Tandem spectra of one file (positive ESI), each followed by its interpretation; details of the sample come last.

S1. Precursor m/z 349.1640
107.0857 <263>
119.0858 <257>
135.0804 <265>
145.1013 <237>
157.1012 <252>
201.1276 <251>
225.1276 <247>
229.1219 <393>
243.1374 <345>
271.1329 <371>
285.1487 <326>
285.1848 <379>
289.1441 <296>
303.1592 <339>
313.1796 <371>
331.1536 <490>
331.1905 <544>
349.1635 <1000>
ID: Ion formula C19H25O6+; adduct and structure open. RT = 425 s.
Peaks:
- 107.0857 = C8H11+
- 119.0858 = C9H11+
- 157.1012 = C12H13+
- 201.1276 = C14H17O+
- 225.1276 = C16H17O+
- 229.1219 = C15H17O2+
- 243.1374 = C16H19O2+
- 271.1329 = C17H19O3+ (C2H6O3 lost)
- 285.1487 = C18H21O3+ (CH2O2 + H2O lost)
- 289.1441 = C17H21O4+ (C2H4O2 lost)
- 303.1592 = C18H23O4+ (CH2O2 lost)
- 331.1536 = C19H23O5+ (H2O lost)
- 349.1635 = C19H25O6+ (precursor)

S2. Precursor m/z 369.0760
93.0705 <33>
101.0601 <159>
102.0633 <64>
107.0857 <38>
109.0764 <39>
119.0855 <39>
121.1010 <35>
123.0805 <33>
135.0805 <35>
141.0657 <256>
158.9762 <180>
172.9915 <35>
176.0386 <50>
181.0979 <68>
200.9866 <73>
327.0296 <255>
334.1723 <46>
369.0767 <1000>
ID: Ion C17H19Cl2N2O3+, likely [M+H]+ of C17H18Cl2N2O3; structure open. RT = 426 s.
Peaks:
- 93.0705 = C7H9+
- 101.0601 = C5H9O2+
- 107.0857 = C8H11+
- 109.0764 = C6H9N2+
- 119.0855 = C9H11+
- 141.0657 = C6H9N2O2+
- 158.9762 = C7H5Cl2+
- 172.9915 = C8H7Cl2+
- 176.0386 = C11H9Cl+•
- 181.0979 = C9H13N2O2+
- 200.9866 = C9H7Cl2O+
- 327.0296 = C14H13Cl2N2O3+ (C3H6 lost)
- 369.0767 = C17H19Cl2N2O3+ (precursor)

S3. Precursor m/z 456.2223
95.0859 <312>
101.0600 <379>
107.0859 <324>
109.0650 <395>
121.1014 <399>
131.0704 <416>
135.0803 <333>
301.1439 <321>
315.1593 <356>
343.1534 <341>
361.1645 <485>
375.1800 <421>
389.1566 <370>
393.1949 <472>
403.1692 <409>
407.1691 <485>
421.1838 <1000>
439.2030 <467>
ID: Ion formula C22H34NO9+; adduct and structure open. RT = 428 s.
Peaks:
- 95.0859 = C7H11+
- 101.0600 = C5H9O2+
- 107.0859 = C8H11+
- 109.0650 = C7H9O+
- 131.0704 = C6H11O3+
- 315.1593 = C19H23O4+
- 343.1534 = C20H23O5+
- 361.1645 = C20H25O6+ (C2H9NO3 lost)
- 375.1800 = C21H27O6+ (CH7NO3 lost)

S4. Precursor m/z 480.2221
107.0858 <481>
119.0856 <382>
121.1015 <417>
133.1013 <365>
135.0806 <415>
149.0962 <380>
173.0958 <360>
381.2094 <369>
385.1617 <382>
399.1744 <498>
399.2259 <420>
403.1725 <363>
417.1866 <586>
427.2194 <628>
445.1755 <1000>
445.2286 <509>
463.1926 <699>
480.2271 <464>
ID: Ion formula C24H34NO9+; adduct and structure open. RT = 429 s.
Peaks:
- 107.0858 = C8H11+
- 119.0856 = C9H11+
- 427.2194 = C21H33NO8+•
- 480.2271 = C24H34NO9+ (precursor)

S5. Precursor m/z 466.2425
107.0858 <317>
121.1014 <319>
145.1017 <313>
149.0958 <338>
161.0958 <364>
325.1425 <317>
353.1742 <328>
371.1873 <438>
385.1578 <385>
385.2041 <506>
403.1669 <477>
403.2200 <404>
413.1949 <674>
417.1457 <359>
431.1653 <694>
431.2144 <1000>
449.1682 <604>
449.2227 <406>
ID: Ion formula C24H36NO8+; adduct and structure open. RT = 430 s.
Peaks:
- 107.0858 = C8H11+
- 353.1742 = C22H25O4+
- 403.2200 = C19H33NO8+•
- 413.1949 = C24H29O6+ (2 H2O + NH3 lost)

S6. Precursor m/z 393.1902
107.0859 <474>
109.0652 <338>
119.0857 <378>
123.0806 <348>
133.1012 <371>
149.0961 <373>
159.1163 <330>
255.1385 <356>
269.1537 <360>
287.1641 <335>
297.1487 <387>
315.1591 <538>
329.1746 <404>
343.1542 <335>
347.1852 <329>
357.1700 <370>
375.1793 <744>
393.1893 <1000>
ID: Ion C21H29O7+, likely [M+H]+ of C21H28O7; structure open. RT = 431 s.
Peaks:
- 107.0859 = C8H11+
- 109.0652 = C7H9O+
- 119.0857 = C9H11+
- 255.1385 = C17H19O2+
- 269.1537 = C18H21O2+
- 287.1641 = C18H23O3+
- 297.1487 = C19H21O3+ (C2H8O4 lost)
- 315.1591 = C19H23O4+ (C2H6O3 lost)
- 329.1746 = C20H25O4+ (CH2O2 + H2O lost)
- 343.1542 = C20H23O5+ (CH6O2 lost)
- 347.1852 = C20H27O5+ (CH2O2 lost)
- 357.1700 = C21H25O5+ (2 H2O lost)
- 393.1893 = C21H29O7+ (precursor)

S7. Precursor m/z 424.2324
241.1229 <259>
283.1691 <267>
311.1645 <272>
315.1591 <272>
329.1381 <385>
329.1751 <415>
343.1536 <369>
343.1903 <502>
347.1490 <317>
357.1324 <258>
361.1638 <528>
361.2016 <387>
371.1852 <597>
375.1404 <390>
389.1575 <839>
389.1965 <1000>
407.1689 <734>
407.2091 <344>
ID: Ion C22H34NO7+, likely [M+NH4]+ of C22H30O7; structure open. RT = 431 s.
Peaks:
- 283.1691 = C19H23O2+
- 311.1645 = C20H23O3+
- 315.1591 = C19H23O4+
- 329.1381 = C19H21O5+ (C3H13NO2 lost)
- 329.1751 = C20H25O4+ (C2H9NO3 lost)
- 343.1536 = C20H23O5+ (C2H11NO2 lost)
- 343.1903 = C21H27O4+ (CH7NO3 lost)
- 347.1490 = C19H23O6+ (C3H11NO lost)
- 361.1638 = C20H25O6+ (C2H9NO lost)
- 361.2016 = C21H29O5+ (CH5NO2 lost)
- 371.1852 = C22H27O5+ (2 H2O + NH3 lost)
- 389.1965 = C22H29O6+ (H2O + NH3 lost)

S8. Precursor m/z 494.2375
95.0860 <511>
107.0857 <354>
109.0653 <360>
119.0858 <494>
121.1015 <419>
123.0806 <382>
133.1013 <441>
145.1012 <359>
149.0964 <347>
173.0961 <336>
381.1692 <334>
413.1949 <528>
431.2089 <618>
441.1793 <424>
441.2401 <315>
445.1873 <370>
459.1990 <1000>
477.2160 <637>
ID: Ion C25H36NO9+, likely [M+NH4]+ of C25H32O9; structure open. RT = 432 s.
Peaks:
- 95.0860 = C7H11+
- 107.0857 = C8H11+
- 109.0653 = C7H9O+
- 119.0858 = C9H11+
- 381.1692 = C23H25O5+
- 445.1873 = C24H29O8+ (CH7NO lost)

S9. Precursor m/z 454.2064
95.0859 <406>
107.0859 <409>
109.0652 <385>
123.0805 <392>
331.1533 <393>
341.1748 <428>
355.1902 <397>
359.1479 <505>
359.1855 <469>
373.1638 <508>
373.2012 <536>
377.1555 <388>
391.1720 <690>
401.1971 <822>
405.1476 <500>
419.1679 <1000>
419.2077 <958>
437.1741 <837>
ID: Ion C22H32NO9+, likely [M+NH4]+ of C22H28O9; structure open. RT = 432 s.
Peaks:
- 95.0859 = C7H11+
- 107.0859 = C8H11+
- 109.0652 = C7H9O+
- 331.1533 = C19H23O5+
- 341.1748 = C21H25O4+
- 359.1855 = C21H27O5+ (CH5NO4 lost)
- 373.1638 = C21H25O6+ (CH7NO3 lost)

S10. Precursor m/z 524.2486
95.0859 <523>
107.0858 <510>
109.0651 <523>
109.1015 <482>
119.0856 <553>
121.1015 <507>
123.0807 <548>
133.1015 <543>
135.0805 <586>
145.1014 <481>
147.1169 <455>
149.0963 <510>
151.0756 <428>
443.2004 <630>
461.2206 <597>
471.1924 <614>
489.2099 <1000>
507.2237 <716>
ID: Ion C26H38NO10+, likely [M+NH4]+ of C26H34O10; structure open. RT = 435 s.
Peaks:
- 95.0859 = C7H11+
- 107.0858 = C8H11+
- 109.0651 = C7H9O+
- 109.1015 = C8H13+
- 119.0856 = C9H11+
- 147.1169 = C11H15+
- 151.0756 = C9H11O2+
- 507.2237 = C26H35O10+ (NH3 lost)

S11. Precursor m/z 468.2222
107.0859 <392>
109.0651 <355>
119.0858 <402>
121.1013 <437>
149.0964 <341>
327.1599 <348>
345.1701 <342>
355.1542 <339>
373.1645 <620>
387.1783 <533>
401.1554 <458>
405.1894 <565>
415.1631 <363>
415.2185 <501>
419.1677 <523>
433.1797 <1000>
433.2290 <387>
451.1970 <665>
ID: Ion C23H34NO9+, likely [M+NH4]+ of C23H30O9; structure open. RT = 436 s.
Peaks:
- 107.0859 = C8H11+
- 109.0651 = C7H9O+
- 119.0858 = C9H11+
- 327.1599 = C20H23O4+
- 345.1701 = C20H25O5+
- 355.1542 = C21H23O5+
- 373.1645 = C21H25O6+ (C2H9NO3 lost)
- 451.1970 = C23H31O9+ (NH3 lost)

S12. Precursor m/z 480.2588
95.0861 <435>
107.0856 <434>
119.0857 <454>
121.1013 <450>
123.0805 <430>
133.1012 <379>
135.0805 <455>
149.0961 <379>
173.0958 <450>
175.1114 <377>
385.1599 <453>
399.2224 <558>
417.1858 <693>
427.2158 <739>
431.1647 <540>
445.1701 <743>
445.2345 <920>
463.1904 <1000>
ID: Ion C25H38NO8+, likely [M+NH4]+ of C25H34O8; structure open. RT = 448 s.
Peaks:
- 95.0861 = C7H11+
- 107.0856 = C8H11+
- 119.0857 = C9H11+
- 175.1114 = C12H15O+

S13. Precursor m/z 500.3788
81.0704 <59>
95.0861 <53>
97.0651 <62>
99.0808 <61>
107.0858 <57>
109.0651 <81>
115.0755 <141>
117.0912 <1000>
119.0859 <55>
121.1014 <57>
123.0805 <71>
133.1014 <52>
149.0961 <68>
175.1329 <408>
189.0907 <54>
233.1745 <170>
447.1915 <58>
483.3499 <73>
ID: [M+NH4]+ of C24H50O9; probably PPG (8), CC(O)COC(C)COC(C)COC(C)COC(C)COC(C)COC(C)COC(C)CO or a near isomer. Class: Organooxygen compounds. A better scan would help confirm this. RT = 450 s.
Ranked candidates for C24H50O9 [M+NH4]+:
- PPG (8), CC(O)COC(C)COC(C)COC(C)COC(C)COC(C)COC(C)COC(C)CO, p=0.18
- OCCCOCCCOCCCOCCCOCCCOCCCOCCCOCCCO, p=0.08
- none of these, p=0.74
Peaks:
- 81.0704 = C6H9+
- 95.0861 = C7H11+
- 97.0651 = C6H9O+
- 99.0808 = C6H11O+
- 107.0858 = C8H11+
- 109.0651 = C7H9O+
- 115.0755 = C6H11O2+
- 117.0912 = C6H13O2+
- 119.0859 = C9H11+
- 175.1329 = C9H19O3+
- 189.0907 = C12H13O2+
- 233.1745 = C12H25O4+

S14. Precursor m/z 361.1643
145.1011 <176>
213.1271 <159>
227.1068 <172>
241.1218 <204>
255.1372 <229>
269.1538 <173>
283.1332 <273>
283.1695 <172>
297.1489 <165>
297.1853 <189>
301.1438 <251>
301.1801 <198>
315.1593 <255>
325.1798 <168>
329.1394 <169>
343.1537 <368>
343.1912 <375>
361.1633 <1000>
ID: Ion formula C20H25O6+; adduct and structure open. RT = 452 s.
Peaks:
- 213.1271 = C15H17O+
- 227.1068 = C15H15O2+
- 241.1218 = C16H17O2+
- 255.1372 = C17H19O2+
- 269.1538 = C18H21O2+ (C2H4O4 lost)
- 283.1332 = C18H19O3+ (C2H6O3 lost)
- 283.1695 = C19H23O2+ (CH2O4 lost)
- 297.1489 = C19H21O3+ (CH2O2 + H2O lost)
- 301.1438 = C18H21O4+ (C2H4O2 lost)
- 315.1593 = C19H23O4+ (CH2O2 lost)
- 329.1394 = C19H21O5+ (CH4O lost)
- 343.1537 = C20H23O5+ (H2O lost)
- 361.1633 = C20H25O6+ (precursor)

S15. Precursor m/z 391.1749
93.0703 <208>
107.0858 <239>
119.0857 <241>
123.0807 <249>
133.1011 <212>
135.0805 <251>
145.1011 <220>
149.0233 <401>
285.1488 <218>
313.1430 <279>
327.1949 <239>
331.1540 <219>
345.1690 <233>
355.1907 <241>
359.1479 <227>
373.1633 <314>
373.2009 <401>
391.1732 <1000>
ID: Ion C21H27O7+, likely [M+H]+ of C21H26O7; structure open. RT = 453 s.
Peaks:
- 93.0703 = C7H9+
- 107.0858 = C8H11+
- 119.0857 = C9H11+
- 149.0233 = C8H5O3+
- 285.1488 = C18H21O3+
- 313.1430 = C19H21O4+ (C2H6O3 lost)
- 331.1540 = C19H23O5+ (C2H4O2 lost)
- 345.1690 = C20H25O5+ (CH2O2 lost)
- 391.1732 = C21H27O7+ (precursor)

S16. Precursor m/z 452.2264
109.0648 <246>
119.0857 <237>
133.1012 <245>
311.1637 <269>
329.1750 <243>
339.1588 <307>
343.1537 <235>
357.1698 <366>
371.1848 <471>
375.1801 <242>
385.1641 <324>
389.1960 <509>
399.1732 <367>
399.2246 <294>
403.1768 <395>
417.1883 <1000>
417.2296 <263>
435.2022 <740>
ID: Ion formula C23H34NO8+; adduct and structure open. RT = 454 s.
Peaks:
- 109.0648 = C7H9O+
- 119.0857 = C9H11+
- 311.1637 = C20H23O3+
- 329.1750 = C20H25O4+
- 339.1588 = C21H23O4+
- 343.1537 = C20H23O5+
- 357.1698 = C21H25O5+ (C2H9NO3 lost)
- 371.1848 = C22H27O5+ (CH7NO3 lost)
- 375.1801 = C21H27O6+ (C2H7NO2 lost)
- 385.1641 = C22H25O6+ (CH9NO2 lost)
- 389.1960 = C22H29O6+ (CH5NO2 lost)
- 399.2246 = C20H33NO7+•
- 403.1768 = C22H27O7+ (CH7NO lost)
- 435.2022 = C23H31O8+ (NH3 lost)

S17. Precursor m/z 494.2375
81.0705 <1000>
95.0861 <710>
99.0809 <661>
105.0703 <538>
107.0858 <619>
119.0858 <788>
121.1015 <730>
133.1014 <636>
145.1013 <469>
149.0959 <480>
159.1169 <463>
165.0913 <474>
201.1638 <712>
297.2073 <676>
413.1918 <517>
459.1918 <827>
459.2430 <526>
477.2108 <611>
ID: Ion formula C25H36NO9+; adduct and structure open. A better scan would help confirm this. RT = 454 s.
Peaks:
- 81.0705 = C6H9+
- 95.0861 = C7H11+
- 99.0809 = C6H11O+
- 105.0703 = C8H9+
- 107.0858 = C8H11+
- 119.0858 = C9H11+
- 165.0913 = C10H13O2+
- 201.1638 = C15H21+
- 297.2073 = C17H29O4+

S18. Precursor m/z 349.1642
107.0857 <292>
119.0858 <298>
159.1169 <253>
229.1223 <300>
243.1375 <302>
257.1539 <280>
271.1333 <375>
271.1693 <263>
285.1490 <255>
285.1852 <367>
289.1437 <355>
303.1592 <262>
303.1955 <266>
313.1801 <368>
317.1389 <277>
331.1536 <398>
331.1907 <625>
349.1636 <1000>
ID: Ion C19H25O6+, likely [M+H]+ of C19H24O6; structure open. RT = 455 s.
Peaks:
- 107.0857 = C8H11+
- 119.0858 = C9H11+
- 229.1223 = C15H17O2+
- 243.1375 = C16H19O2+
- 257.1539 = C17H21O2+ (C2H4O4 lost)
- 271.1333 = C17H19O3+ (C2H6O3 lost)
- 271.1693 = C18H23O2+ (CH2O4 lost)
- 285.1490 = C18H21O3+ (CH2O2 + H2O lost)
- 289.1437 = C17H21O4+ (C2H4O2 lost)
- 303.1592 = C18H23O4+ (CH2O2 lost)
- 317.1389 = C18H21O5+ (CH4O lost)
- 331.1536 = C19H23O5+ (H2O lost)
- 349.1636 = C19H25O6+ (precursor)

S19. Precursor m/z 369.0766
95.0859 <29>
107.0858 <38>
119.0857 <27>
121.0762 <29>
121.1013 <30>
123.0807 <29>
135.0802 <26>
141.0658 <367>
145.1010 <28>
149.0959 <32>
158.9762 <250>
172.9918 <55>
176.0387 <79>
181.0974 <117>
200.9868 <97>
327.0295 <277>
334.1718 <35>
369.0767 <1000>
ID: Ion C17H19Cl2N2O3+, likely [M+H]+ of C17H18Cl2N2O3; structure open. RT = 456 s.
Peaks:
- 95.0859 = C7H11+
- 107.0858 = C8H11+
- 119.0857 = C9H11+
- 121.0762 = C7H9N2+
- 141.0658 = C6H9N2O2+
- 158.9762 = C7H5Cl2+
- 172.9918 = C8H7Cl2+
- 176.0387 = C11H9Cl+•
- 181.0974 = C9H13N2O2+
- 200.9868 = C9H7Cl2O+
- 327.0295 = C14H13Cl2N2O3+ (C3H6 lost)
- 369.0767 = C17H19Cl2N2O3+ (precursor)

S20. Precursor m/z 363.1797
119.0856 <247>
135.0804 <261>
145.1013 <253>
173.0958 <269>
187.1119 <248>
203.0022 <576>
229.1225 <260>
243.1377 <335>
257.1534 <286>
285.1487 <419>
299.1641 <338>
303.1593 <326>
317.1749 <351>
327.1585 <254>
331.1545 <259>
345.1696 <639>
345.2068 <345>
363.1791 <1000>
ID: Ion C20H27O6+, likely [M+H]+ of C20H26O6; structure open. RT = 458 s.
Peaks:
- 119.0856 = C9H11+
- 187.1119 = C13H15O+
- 229.1225 = C15H17O2+
- 243.1377 = C16H19O2+
- 257.1534 = C17H21O2+
- 285.1487 = C18H21O3+ (C2H6O3 lost)
- 299.1641 = C19H23O3+ (CH2O2 + H2O lost)
- 303.1593 = C18H23O4+ (C2H4O2 lost)
- 317.1749 = C19H25O4+ (CH2O2 lost)
- 327.1585 = C20H23O4+ (2 H2O lost)
- 331.1545 = C19H23O5+ (CH4O lost)
- 345.1696 = C20H25O5+ (H2O lost)
- 363.1791 = C20H27O6+ (precursor)

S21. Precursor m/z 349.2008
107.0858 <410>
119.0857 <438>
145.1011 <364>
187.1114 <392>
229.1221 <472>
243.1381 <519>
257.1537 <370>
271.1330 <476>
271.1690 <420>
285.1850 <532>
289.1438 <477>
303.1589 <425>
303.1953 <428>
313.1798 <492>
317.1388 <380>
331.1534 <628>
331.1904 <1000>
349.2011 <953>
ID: Ion C20H29O5+, likely [M+H]+ of C20H28O5; structure open. RT = 460 s.
Peaks:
- 107.0858 = C8H11+
- 119.0857 = C9H11+
- 187.1114 = C13H15O+
- 229.1221 = C15H17O2+
- 243.1381 = C16H19O2+
- 257.1537 = C17H21O2+ (C3H8O3 lost)
- 271.1330 = C17H19O3+ (C3H10O2 lost)
- 271.1690 = C18H23O2+ (C2H6O3 lost)
- 285.1850 = C19H25O2+ (CH2O2 + H2O lost)
- 289.1438 = C17H21O4+ (C3H8O lost)
- 303.1589 = C18H23O4+ (C2H6O lost)
- 303.1953 = C19H27O3+ (CH2O2 lost)
- 313.1798 = C20H25O3+ (2 H2O lost)
- 331.1904 = C20H27O4+ (H2O lost)
- 349.2011 = C20H29O5+ (precursor)

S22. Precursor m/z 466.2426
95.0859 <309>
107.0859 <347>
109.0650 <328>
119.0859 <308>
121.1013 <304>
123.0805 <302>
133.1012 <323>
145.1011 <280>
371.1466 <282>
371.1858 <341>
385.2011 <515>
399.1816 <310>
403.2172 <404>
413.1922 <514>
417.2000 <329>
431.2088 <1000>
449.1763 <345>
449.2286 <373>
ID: Ion C24H36NO8+, likely [M+NH4]+ of C24H32O8; structure open. RT = 460 s.
Peaks:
- 95.0859 = C7H11+
- 107.0859 = C8H11+
- 109.0650 = C7H9O+
- 119.0859 = C9H11+
- 371.1858 = C22H27O5+ (C2H9NO3 lost)
- 385.2011 = C23H29O5+ (CH7NO3 lost)
- 399.1816 = C23H27O6+ (CH9NO2 lost)

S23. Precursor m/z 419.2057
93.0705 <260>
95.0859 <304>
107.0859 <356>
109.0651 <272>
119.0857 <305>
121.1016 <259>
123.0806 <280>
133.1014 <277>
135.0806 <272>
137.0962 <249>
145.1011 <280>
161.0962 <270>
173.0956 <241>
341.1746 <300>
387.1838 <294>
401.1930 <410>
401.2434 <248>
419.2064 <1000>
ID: Ion C23H31O7+, likely [M+H]+ of C23H30O7; structure open. RT = 465 s.
Peaks:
- 93.0705 = C7H9+
- 95.0859 = C7H11+
- 107.0859 = C8H11+
- 109.0651 = C7H9O+
- 119.0857 = C9H11+
- 137.0962 = C9H13O+
- 341.1746 = C21H25O4+ (C2H6O3 lost)
- 419.2064 = C23H31O7+ (precursor)

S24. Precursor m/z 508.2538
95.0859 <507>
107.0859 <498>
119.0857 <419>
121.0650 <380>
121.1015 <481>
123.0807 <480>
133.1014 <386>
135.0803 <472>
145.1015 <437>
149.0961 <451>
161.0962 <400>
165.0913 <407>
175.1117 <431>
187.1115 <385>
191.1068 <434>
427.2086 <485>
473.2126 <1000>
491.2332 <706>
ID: Ion C26H38NO9+, likely [M+NH4]+ of C26H34O9; structure open. RT = 466 s.
Peaks:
- 95.0859 = C7H11+
- 107.0859 = C8H11+
- 119.0857 = C9H11+
- 121.0650 = C8H9O+
- 165.0913 = C10H13O2+
- 175.1117 = C12H15O+
- 187.1115 = C13H15O+
- 191.1068 = C12H15O2+

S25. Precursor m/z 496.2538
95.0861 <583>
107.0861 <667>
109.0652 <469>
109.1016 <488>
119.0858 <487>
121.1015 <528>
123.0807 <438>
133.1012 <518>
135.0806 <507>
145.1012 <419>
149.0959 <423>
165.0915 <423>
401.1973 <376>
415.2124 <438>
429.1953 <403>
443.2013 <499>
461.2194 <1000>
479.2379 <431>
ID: Ion formula C25H38NO9+; adduct and structure open. RT = 468 s.
Peaks:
- 95.0861 = C7H11+
- 107.0861 = C8H11+
- 109.0652 = C7H9O+
- 109.1016 = C8H13+
- 119.0858 = C9H11+
- 165.0915 = C10H13O2+
- 401.1973 = C23H29O6+ (C2H9NO3 lost)
- 415.2124 = C24H31O6+ (CH7NO3 lost)

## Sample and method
Source given for the study: environmental samples
MS platform: Q Exactive
Preparation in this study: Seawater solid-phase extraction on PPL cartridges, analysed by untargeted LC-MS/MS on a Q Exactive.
Sample: material: coastal sea water DOM; extract: PPL solid-phase extraction
Project: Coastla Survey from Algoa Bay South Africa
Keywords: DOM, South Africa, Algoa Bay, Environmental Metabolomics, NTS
